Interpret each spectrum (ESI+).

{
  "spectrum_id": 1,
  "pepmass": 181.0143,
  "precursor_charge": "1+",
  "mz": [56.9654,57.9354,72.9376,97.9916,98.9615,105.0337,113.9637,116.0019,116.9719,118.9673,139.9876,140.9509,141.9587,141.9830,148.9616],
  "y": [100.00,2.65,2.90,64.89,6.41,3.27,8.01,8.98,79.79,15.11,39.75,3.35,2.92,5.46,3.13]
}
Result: Reads as inorganic or metal-containing ion. Elutes at 1626 s.

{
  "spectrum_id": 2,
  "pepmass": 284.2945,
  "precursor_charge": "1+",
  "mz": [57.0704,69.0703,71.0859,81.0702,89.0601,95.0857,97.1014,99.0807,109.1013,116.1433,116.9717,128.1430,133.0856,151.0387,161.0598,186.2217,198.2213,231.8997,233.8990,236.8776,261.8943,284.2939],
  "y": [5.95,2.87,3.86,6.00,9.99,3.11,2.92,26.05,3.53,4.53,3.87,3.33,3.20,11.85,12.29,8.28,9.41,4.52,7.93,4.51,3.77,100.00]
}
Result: Likely formula C18H37NO ([M+H]+, ion C18H38NO+). Elutes at 1626 s.
Peak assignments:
  57.0704 = C4H9+
  69.0703 = C5H9+
  71.0859 = C5H11+
  81.0702 = C6H9+
  95.0857 = C7H11+ (loss of C11H27NO)
  97.1014 = C7H13+ (loss of C11H25NO)
  99.0807 = C6H11O+ (loss of C12H27N)
  109.1013 = C8H13+ (loss of C10H25NO)
  116.1433 = C7H18N+ (loss of C11H20O)
  128.1430 = C8H18N+ (loss of C10H20O)
  186.2217 = C12H28N+ (loss of C6H10O)
  198.2213 = C13H28N+ (loss of C5H10O)
  284.2939 = precursor

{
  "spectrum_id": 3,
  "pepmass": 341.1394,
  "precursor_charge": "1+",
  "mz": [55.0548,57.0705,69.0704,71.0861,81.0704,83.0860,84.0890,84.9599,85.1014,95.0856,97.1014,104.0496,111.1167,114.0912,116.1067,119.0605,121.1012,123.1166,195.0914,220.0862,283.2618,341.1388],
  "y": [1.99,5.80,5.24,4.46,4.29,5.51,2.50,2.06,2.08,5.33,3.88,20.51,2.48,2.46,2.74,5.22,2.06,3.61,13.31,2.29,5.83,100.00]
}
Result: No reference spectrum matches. Candidate ion formulas, none certain: C21H17N4O+ (78% of fragment height). If right, neutral C21H16N4O, [M+H]+. Assuming C21H17N4O+: peaks explained: 195.0914 C13H11N2+, 119.0605 C7H7N2+, 104.0496 C7H6N+, 81.0704 C6H9+, 69.0704 C5H9+, 55.0548 C4H7+. Elutes at 1627 s.

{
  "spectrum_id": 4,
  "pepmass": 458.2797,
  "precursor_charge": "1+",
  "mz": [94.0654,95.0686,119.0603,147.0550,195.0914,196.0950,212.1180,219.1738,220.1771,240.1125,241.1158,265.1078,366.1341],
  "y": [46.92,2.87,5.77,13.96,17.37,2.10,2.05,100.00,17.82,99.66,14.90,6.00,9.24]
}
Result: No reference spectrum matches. No confident formula. By mass alone: 147.0550 C8H7N2O+, 119.0603 C7H7N2+, 94.0654 C6H8N+. Elutes at 1628 s.

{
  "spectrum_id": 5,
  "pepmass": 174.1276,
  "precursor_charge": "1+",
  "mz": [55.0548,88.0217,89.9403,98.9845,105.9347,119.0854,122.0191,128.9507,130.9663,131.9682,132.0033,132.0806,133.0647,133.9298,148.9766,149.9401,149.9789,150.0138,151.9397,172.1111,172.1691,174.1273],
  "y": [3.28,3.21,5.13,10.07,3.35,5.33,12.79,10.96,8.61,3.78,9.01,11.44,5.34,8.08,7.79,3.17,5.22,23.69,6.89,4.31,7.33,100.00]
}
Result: Ion formula probably C12H16N+. Possibly formed in the source. Elutes at 1628 s.

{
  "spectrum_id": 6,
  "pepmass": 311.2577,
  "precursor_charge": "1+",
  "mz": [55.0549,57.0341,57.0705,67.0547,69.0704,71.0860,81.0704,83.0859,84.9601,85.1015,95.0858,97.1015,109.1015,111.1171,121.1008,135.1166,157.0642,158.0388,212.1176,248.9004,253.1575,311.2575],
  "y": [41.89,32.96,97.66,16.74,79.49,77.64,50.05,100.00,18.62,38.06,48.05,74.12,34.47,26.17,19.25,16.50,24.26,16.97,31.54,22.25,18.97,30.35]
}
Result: Likely formula C19H36O4 ([M+H-H2O]+, ion C19H35O3+). Elutes at 1628 s.
Peak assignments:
  55.0549 = C4H7+
  57.0341 = C3H5O+
  57.0705 = C4H9+
  67.0547 = C5H7+
  69.0704 = C5H9+
  71.0860 = C5H11+
  81.0704 = C6H9+
  83.0859 = C6H11+
  85.1015 = C6H13+
  95.0858 = C7H11+
  97.1015 = C7H13+
  109.1015 = C8H13+
  111.1171 = C8H15+
  121.1008 = C9H13+ (loss of C10H22O3)
  135.1166 = C10H15+ (loss of C9H20O3)
  311.2575 = precursor

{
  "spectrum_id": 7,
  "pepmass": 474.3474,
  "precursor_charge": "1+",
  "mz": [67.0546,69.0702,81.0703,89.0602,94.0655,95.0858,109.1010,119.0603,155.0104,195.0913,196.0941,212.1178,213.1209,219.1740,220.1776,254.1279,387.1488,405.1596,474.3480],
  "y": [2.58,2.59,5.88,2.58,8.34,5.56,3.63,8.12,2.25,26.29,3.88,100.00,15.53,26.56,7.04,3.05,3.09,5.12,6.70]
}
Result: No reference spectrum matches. No confident formula. By mass alone: 119.0603 C7H7N2+, 95.0858 C7H11+, 94.0655 C6H8N+, 81.0703 C6H9+. Elutes at 1629 s.

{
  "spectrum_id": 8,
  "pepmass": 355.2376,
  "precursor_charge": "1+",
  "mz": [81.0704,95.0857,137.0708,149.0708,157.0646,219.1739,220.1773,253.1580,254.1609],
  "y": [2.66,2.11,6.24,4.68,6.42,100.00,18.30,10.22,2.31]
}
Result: Ion formula probably C22H31N2O2+. This spectrum alone may not be enough to confirm it. Elutes at 1630 s.
Candidates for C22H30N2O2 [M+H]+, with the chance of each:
  1-[(3,5-ditert-butyl-4-hydroxyphenyl)methyl]-3-phenylurea, CC(C)(C)c1cc(CNC(=O)Nc2ccccc2)cc(C(C)(C)C)c1O: 0.17
  something else: 0.83
Peak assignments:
  137.0708 = C7H9N2O+
  149.0708 = C8H9N2O+
  157.0646 = C11H9O+ (loss of C11H22N2O)
  219.1739 = C15H23O+ (loss of C7H8N2O)
  253.1580 = C18H21O+ (loss of C4H10N2O)

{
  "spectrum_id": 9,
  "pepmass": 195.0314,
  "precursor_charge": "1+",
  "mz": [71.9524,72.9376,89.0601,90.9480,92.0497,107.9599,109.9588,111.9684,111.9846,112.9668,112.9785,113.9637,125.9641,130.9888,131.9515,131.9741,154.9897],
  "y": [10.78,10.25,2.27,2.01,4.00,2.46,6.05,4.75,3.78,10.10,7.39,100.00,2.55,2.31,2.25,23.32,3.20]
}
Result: Reads as inorganic or metal-containing ion. Elutes at 1631 s.

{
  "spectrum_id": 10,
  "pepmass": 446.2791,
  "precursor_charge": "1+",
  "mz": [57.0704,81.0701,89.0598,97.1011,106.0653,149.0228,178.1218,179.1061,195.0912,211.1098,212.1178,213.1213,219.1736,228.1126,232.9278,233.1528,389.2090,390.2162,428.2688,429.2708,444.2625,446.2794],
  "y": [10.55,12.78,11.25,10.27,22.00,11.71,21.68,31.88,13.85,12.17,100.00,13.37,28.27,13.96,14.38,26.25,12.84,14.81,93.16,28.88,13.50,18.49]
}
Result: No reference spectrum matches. No confident formula. Mass differences fit H2O to 428.2688, C4H8 to 390.2162. By mass alone: 106.0653 C7H8N+, 97.1011 C7H13+, 89.0598 C4H9O2+, 81.0701 C6H9+. Elutes at 1631 s.

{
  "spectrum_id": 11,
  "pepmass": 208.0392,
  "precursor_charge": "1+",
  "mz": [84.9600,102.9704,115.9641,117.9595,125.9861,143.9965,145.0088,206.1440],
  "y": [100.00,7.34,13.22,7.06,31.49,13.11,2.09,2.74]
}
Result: Reads as calcium adduct ion (CaC7H10N3O2+). Elutes at 1632 s.

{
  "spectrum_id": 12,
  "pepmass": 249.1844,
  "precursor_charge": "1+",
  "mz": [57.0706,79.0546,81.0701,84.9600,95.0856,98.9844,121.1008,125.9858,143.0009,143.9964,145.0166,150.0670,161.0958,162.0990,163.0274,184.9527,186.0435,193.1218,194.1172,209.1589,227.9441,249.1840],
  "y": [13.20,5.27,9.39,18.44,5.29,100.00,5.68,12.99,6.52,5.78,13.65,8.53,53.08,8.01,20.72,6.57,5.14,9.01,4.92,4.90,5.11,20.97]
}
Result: Likely formula C16H24O2 ([M+H]+, ion C16H25O2+). Some main peaks are unassigned, so the spectrum may be mixed. Elutes at 1632 s.

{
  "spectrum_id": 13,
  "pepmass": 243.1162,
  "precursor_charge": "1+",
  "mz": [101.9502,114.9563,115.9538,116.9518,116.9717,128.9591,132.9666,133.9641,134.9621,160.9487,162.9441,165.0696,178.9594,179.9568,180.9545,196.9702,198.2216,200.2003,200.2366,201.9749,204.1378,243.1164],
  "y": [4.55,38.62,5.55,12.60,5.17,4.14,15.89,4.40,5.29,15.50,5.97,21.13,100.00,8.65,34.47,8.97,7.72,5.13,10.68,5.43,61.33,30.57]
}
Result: The ion is C19H15+. This scan alone may not settle the call. Some main peaks are unassigned, so the spectrum may be mixed. Elutes at 1632 s.

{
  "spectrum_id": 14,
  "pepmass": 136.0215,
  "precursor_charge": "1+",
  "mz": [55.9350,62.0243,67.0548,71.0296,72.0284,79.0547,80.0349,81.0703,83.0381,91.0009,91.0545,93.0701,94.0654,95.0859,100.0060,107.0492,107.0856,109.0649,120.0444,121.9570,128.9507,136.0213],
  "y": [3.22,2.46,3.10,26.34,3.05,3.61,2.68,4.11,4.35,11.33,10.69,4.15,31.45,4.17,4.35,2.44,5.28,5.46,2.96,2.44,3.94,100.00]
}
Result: Ion formula probably C7H6NS+. This spectrum alone may not be enough to confirm it. Elutes at 1633 s.

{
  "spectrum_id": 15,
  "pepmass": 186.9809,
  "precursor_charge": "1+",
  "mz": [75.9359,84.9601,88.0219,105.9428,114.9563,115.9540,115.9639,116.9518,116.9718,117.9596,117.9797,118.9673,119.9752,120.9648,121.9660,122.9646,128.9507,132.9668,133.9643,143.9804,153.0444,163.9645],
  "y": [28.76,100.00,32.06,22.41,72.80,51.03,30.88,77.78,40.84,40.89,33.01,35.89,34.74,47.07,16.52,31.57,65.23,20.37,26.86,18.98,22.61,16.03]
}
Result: Reads as inorganic or metal-containing ion. Elutes at 1633 s.

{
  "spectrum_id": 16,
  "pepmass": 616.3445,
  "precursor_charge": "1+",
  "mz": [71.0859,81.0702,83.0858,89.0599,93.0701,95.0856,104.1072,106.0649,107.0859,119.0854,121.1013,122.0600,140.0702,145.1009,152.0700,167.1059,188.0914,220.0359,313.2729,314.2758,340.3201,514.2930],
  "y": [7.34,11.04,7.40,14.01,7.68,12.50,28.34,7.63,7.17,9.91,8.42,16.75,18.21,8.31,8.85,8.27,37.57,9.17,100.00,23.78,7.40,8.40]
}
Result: Ion formula probably C27H55NO12P+. Likely class: Glycerophospholipids. Elutes at 1633 s.
Candidates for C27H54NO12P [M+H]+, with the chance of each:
  CCCCCCCCCCCCCCCC(=O)OC(CO)COP(=O)(O)OCCNCC1(O)OCC(O)C(O)C1O: 0.08
  CCCCCCCCCCCCCCCC(=O)OCC(O)COP(=O)(O)OCCNCC1(O)OCC(O)C(O)C1O: 0.08
  something else: 0.84
Peak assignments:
  71.0859 = C5H11+
  81.0702 = C6H9+
  83.0858 = C6H11+
  89.0599 = C4H9O2+
  93.0701 = C7H9+
  95.0856 = C7H11+
  104.1072 = C5H14NO+
  106.0649 = C7H8N+
  107.0859 = C8H11+
  119.0854 = C9H11+
  121.1013 = C9H13+
  122.0600 = C7H8NO+
  140.0702 = C7H10NO2+
  145.1009 = C11H13+
  152.0700 = C8H10NO2+
  167.1059 = C10H15O2+
  188.0914 = C8H14NO4+
  514.2930 = C26H45NO7P+ (loss of CH10O5)

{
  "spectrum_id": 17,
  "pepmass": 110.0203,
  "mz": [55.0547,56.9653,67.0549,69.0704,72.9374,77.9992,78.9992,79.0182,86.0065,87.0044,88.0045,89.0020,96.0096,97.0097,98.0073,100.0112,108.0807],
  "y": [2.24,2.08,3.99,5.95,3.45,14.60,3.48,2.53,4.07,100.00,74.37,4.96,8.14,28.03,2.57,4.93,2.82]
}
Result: Reads as magnesium adduct ion (MgC2H4N3O+). This scan alone may not settle the call. Elutes at 1638 s.

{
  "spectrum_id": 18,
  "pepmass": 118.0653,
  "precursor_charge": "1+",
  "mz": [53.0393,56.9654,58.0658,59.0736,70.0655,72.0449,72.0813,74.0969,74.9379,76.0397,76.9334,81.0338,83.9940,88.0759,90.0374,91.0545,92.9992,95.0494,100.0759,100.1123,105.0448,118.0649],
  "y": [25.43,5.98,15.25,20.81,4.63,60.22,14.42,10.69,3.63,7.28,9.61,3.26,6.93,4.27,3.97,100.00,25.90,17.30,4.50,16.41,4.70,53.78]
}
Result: The ion is C8H8N+. Elutes at 1638 s.

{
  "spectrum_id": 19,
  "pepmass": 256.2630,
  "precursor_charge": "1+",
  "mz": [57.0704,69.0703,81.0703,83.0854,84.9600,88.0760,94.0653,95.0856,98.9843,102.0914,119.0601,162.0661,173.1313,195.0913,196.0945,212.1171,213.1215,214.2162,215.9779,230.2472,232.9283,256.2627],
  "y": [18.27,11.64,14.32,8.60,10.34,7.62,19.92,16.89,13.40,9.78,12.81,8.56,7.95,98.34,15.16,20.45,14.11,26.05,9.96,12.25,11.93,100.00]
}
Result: Ion formula probably C16H34NO+. Elutes at 1638 s.

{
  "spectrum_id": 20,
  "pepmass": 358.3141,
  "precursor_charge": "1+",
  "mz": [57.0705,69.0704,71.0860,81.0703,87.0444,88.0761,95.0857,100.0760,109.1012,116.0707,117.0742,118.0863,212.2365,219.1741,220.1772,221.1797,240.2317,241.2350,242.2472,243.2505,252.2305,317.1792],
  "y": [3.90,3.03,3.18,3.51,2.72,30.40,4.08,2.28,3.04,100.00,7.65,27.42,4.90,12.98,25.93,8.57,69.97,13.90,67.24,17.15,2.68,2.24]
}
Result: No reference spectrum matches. No confident formula. By mass alone: 118.0863 C5H12NO2+, 116.0707 C5H10NO2+, 88.0761 C4H10NO+. Elutes at 1641 s.

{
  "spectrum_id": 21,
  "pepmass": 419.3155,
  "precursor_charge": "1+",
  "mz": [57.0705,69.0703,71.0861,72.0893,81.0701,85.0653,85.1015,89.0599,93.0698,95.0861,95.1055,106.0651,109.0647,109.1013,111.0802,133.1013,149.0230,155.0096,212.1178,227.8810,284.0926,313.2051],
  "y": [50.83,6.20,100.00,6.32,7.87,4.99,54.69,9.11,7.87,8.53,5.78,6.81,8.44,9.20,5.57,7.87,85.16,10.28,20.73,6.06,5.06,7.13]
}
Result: [M+H]+ of C26H42O4; a weak lead is Diisononyl phthalate, CC(C)CCCCCCOC(=O)c1ccccc1C(=O)OCCCCCCC(C)C or something close to it. Likely class: Benzene and substituted derivatives. Elutes at 1643 s.
Candidates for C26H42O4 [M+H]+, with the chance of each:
  Diisononyl phthalate, CC(C)CCCCCCOC(=O)c1ccccc1C(=O)OCCCCCCC(C)C: 0.60
  Bis(3,5,5-trimethylhexyl) phthalate, CC(CCOC(=O)c1ccccc1C(=O)OCCC(C)CC(C)(C)C)CC(C)(C)C: 0.04
  something else: 0.36
Peak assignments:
  57.0705 = C4H9+
  69.0703 = C5H9+
  71.0861 = C5H11+
  81.0701 = C6H9+
  85.0653 = C5H9O+
  85.1015 = C6H13+
  93.0698 = C7H9+
  95.0861 = C7H11+
  109.0647 = C7H9O+
  109.1013 = C8H13+
  111.0802 = C7H11O+
  133.1013 = C10H13+
  149.0230 = C8H5O3+

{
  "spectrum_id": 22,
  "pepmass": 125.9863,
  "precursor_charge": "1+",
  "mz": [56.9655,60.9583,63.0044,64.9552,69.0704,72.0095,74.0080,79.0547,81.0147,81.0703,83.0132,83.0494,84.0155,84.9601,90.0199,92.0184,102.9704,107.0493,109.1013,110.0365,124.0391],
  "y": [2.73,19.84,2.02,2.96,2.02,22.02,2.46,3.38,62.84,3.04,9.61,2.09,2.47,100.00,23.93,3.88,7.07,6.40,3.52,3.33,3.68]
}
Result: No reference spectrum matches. No confident formula. Elutes at 1645 s.

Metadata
Organism or sample type: Nelumbo nucifera
Instrument: Q Exactive
Study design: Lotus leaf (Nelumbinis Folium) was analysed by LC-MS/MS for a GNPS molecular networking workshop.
Method: Q Exactive
Material: leaf
Data set: Workshop molecular network
Accession: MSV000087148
